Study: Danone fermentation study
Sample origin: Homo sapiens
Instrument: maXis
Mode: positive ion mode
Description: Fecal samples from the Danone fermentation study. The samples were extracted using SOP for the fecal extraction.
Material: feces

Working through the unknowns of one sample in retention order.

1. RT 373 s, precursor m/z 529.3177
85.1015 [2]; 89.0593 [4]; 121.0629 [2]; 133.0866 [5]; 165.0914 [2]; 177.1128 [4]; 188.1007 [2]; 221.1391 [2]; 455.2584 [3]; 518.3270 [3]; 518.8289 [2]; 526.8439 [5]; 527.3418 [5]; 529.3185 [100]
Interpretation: Small ions: 89.0593 C4H9O2+, 85.1015 C6H13+.

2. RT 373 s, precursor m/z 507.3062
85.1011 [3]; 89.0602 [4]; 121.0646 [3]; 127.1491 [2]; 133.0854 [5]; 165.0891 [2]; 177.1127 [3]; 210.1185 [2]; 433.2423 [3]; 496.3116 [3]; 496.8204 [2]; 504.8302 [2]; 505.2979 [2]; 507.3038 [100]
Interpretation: Small ions: 121.0646 C8H9O+, 89.0602 C4H9O2+, 85.1011 C6H13+.

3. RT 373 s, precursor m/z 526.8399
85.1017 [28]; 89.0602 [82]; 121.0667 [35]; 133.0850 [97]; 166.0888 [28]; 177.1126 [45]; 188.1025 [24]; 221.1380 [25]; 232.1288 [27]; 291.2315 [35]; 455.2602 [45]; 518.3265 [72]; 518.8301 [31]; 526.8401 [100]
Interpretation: Small ions: 89.0602 C4H9O2+, 85.1017 C6H13+.

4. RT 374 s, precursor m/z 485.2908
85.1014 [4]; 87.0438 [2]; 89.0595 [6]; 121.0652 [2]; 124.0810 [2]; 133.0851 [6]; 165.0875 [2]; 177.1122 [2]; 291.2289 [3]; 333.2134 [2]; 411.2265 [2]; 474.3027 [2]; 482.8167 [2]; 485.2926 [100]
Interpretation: Small ions: 121.0652 C8H9O+, 89.0595 C4H9O2+, 87.0438 C4H7O2+, 85.1014 C6H13+.

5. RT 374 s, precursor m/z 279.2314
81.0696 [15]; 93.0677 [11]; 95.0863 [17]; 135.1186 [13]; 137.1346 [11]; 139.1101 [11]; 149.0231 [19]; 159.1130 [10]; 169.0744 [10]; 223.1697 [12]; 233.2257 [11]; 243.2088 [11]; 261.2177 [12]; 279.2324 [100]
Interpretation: The ion is C18H31O2+.

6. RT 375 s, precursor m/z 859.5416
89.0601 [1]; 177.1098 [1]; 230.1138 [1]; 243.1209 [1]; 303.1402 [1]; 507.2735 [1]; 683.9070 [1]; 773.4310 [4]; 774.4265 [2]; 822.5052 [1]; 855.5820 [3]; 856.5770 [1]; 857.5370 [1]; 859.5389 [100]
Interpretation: [M+Na]+ of C43H80O15; best candidate, uncertain: CCCCCCCCCc1ccc(OCCOCCOCCOCCOCCOCCOCCOCCOCCOCCOCCOCCOCCOCCO)cc1. This scan alone may not settle the call.
Peak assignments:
  859.5389 = precursor
  773.4310 = C37H66NaO15+
  507.2735 = C22H44NaO11+
  303.1402 = C12H24NaO7+
  243.1209 = C12H19O5+
  89.0601 = C4H9O2+
Structure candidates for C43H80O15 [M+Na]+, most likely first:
  64% CCCCCCCCCc1ccc(OCCOCCOCCOCCOCCOCCOCCOCCOCCOCCOCCOCCOCCOCCO)cc1
  36% none of these

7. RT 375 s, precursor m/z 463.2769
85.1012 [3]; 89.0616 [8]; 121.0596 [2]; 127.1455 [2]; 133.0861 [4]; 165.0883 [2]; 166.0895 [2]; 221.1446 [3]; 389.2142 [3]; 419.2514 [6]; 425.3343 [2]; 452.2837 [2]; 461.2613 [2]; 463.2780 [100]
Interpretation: Small ions: 133.0861 C6H13O3+, 85.1012 C6H13+.

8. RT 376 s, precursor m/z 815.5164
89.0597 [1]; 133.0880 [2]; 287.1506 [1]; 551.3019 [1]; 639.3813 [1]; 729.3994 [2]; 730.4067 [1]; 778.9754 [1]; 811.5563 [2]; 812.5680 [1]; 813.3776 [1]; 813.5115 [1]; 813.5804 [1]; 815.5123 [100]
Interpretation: Ion formula probably C41H76NaO14+. This ion alone may not settle the call.

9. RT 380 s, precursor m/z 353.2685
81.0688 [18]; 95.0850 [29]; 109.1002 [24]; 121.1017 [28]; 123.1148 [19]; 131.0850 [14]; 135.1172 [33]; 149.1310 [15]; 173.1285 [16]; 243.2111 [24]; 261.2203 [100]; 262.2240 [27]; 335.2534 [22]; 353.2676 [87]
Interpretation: A weak lead: MG 18:3, C21H36O4, [M+H]+.
Peak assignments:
  353.2676 = precursor
  261.2203 = C18H29O+
  243.2111 = C18H27+
  149.1310 = C11H17+
  135.1172 = C10H15+
  131.0850 = C10H11+
  121.1017 = C9H13+
  109.1002 = C8H13+
  95.0850 = C7H11+
  81.0688 = C6H9+

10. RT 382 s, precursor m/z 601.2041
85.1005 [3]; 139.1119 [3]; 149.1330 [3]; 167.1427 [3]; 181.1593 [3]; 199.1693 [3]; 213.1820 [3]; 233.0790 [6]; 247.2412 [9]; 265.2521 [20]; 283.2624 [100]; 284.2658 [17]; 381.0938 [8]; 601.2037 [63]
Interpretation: Ion formula probably C32H34NaO10+. This scan alone may not settle the call. Some main peaks are unassigned, so the spectrum may be mixed.

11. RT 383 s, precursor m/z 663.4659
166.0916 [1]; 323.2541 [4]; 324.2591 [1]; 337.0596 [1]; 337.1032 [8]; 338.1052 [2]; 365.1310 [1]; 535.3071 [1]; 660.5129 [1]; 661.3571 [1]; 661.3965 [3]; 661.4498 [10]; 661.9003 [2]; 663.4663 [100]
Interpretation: Ion formula probably C33H68NaO11+. This ion alone may not settle the call.

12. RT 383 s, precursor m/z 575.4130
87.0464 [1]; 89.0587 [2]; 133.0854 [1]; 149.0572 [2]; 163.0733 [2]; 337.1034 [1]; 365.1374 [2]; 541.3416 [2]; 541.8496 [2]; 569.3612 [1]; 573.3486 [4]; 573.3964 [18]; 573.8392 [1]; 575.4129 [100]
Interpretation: Ion formula probably C29H60NaO9+. This ion alone may not settle the call.

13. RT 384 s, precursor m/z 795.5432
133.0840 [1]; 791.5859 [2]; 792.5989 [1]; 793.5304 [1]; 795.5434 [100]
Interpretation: Ion formula probably C39H80NaO14+. This ion alone may not settle the call.

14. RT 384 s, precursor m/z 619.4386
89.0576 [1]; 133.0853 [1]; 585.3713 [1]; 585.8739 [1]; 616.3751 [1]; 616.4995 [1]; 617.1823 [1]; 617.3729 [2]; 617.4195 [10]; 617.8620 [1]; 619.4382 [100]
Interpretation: Ion formula probably C31H64NaO10+. This ion alone may not settle the call.

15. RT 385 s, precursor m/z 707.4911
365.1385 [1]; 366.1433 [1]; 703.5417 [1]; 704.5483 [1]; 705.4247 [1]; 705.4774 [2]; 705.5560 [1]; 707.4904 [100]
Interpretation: Ion formula probably C35H72NaO12+. This ion alone may not settle the call.

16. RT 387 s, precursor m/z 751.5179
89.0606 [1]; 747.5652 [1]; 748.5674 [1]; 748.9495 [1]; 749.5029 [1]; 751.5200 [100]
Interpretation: Ion formula probably C37H76NaO13+. This ion alone may not settle the call.

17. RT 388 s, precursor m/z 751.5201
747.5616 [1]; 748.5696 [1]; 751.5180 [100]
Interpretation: Ion formula probably C37H76NaO13+. This ion alone may not settle the call.

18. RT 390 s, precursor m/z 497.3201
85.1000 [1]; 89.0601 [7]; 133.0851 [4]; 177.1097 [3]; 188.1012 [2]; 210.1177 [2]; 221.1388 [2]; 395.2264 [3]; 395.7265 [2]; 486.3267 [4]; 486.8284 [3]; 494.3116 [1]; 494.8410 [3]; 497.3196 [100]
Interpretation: Small ions: 89.0601 C4H9O2+, 85.1000 C6H13+.

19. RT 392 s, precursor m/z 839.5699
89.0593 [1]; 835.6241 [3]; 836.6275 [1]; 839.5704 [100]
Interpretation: Ion formula probably C41H84NaO15+. This ion alone may not settle the call.

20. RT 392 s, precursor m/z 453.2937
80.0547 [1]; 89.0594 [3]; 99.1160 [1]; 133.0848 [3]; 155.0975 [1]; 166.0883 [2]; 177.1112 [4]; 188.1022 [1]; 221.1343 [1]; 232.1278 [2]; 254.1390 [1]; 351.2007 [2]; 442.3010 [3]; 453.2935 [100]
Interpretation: Small ions: 99.1160 C7H15+, 89.0594 C4H9O2+.

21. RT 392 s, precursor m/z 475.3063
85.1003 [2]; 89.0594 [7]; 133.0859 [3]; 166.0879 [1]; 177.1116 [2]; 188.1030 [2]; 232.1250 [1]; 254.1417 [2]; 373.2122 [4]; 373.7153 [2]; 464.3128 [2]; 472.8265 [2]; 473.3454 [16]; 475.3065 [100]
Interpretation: Small ions: 133.0859 C6H13O3+, 89.0594 C4H9O2+, 85.1003 C6H13+.

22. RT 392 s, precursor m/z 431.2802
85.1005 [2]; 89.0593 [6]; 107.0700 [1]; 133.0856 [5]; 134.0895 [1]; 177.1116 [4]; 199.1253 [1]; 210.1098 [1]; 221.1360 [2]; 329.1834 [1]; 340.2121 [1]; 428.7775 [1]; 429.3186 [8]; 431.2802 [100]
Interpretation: Small ions: 133.0856 C6H13O3+, 107.0700 C4H11O3+, 89.0593 C4H9O2+, 85.1005 C6H13+.

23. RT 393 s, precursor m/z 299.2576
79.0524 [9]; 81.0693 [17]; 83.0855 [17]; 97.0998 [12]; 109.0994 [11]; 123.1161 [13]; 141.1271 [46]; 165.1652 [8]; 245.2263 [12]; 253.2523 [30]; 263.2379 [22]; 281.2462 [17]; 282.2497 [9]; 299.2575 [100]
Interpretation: Ion C18H35O3+, likely [M+H]+ of C18H34O3; structure open.
Peak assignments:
  299.2575 = precursor
  281.2462 = C18H33O2+
  253.2523 = C17H33O+
  245.2263 = C18H29+
  141.1271 = C9H17O+
  123.1161 = C9H15+
  97.0998 = C7H13+
  83.0855 = C6H11+
  81.0693 = C6H9+
Structure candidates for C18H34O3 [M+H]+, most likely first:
  26% 10-Oxooctadecanoic acid, CCCCCCCCC(=O)CCCCCCCCC(=O)O
  5% FA 18:1+1O, CCCCCCCCC1OC1CCCCCCCC(=O)O
  69% none of these

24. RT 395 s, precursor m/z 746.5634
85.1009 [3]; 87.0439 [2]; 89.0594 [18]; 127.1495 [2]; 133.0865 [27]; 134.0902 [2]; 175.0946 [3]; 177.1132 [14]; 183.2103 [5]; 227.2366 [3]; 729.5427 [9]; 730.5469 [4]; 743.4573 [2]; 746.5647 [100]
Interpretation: The ion is C37H80NO13+. This scan alone may not settle the call.

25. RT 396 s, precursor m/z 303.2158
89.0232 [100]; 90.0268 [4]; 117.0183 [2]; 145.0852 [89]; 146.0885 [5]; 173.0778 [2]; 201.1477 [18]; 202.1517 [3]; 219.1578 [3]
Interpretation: [M+H]+ of C16H30O5, probably dibutyl 2-butoxybutanedioate, CCCCOC(=O)CC(OCCCC)C(=O)OCCCC.
Peak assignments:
  201.1477 = C11H21O3+
  145.0852 = C7H13O3+
  89.0232 = C3H5O3+
Structure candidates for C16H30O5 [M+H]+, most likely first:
  72% dibutyl 2-butoxybutanedioate, CCCCOC(=O)CC(OCCCC)C(=O)OCCCC
  3% bis(2-methylpropyl) 2-(2-methylpropoxy)butanedioate, CC(C)COC(=O)CC(OCC(C)C)C(=O)OCC(C)C
  25% none of these

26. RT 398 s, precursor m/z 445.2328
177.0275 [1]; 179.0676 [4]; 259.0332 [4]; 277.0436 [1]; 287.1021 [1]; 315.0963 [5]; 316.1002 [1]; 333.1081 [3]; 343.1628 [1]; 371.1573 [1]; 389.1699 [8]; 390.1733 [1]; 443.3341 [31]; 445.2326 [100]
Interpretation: Ion formula probably C20H39NaO7P+.

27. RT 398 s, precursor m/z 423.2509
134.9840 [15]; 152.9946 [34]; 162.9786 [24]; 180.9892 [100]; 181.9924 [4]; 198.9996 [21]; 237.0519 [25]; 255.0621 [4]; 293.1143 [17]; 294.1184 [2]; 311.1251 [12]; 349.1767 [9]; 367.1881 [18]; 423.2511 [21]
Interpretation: [M+H]+ of C20H39O7P, probably dibutyl 2-dibutoxyphosphorylbutanedioate, CCCCOC(=O)CC(C(=O)OCCCC)P(=O)(OCCCC)OCCCC.
Peak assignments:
  423.2511 = precursor
  367.1881 = C16H32O7P+
  349.1767 = C16H30O6P+
  311.1251 = C12H24O7P+
  293.1143 = C12H22O6P+
  255.0621 = C8H16O7P+
  237.0519 = C8H14O6P+
  198.9996 = C4H8O7P+
  180.9892 = C4H6O6P+
  162.9786 = C4H4O5P+
  152.9946 = C3H6O5P+
  134.9840 = C3H4O4P+
Structure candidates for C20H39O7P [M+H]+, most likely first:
  76% dibutyl 2-dibutoxyphosphorylbutanedioate, CCCCOC(=O)CC(C(=O)OCCCC)P(=O)(OCCCC)OCCCC
  24% none of these

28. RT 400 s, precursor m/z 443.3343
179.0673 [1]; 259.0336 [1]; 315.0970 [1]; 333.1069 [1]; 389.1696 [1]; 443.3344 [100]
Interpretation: The ion is C23H48NaO6+. This ion alone may not settle the call.

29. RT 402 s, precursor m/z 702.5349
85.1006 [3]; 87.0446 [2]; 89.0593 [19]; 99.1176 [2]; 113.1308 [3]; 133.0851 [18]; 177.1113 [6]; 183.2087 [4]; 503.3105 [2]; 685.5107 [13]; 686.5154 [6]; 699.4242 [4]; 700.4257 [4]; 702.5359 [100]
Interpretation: [M+NH4]+ of C35H72O12; a weak lead is CCCCCCCCCCCCCOCCOCCOCCOCCOCCOCCOCCOCCOCCOCCOCCO or something close to it.
Peak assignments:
  702.5359 = precursor
  685.5107 = C35H73O12+
  177.1113 = C8H17O4+
  133.0851 = C6H13O3+
  89.0593 = C4H9O2+
  87.0446 = C4H7O2+
  85.1006 = C6H13+
Structure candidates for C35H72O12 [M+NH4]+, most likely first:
  41% CCCCCCCCCCCCCOCCOCCOCCOCCOCCOCCOCCOCCOCCOCCOCCO
  7% CC(C)CCCCCCCCCCOCCOCCOCCOCCOCCOCCOCCOCCOCCOCCOCCO
  52% none of these
